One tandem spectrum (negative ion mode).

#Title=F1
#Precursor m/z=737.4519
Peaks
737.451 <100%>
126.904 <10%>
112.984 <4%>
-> Best ion formula, uncertain: C37H69O12S-. This scan alone may not settle the call. Eluted at 9.2 min.

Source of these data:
Species: Asparagopsis taxiformis
Instrument: Bruker timsTOF
Preparation in this study: Freeze-dried biomass extracted with DCM:MeOH 2:1, fractionated by VLC (B', D', F', H', I'); Kinetex C18 reversed phase, water/acetonitrile with formic acid gradient, timsTOF Pro 2, negative ESI, DDA.
Time: Fall
Extract: crude extract
Sampling year: 2021
Material: gametophyte thalli
Run details: sample source: sample
Project: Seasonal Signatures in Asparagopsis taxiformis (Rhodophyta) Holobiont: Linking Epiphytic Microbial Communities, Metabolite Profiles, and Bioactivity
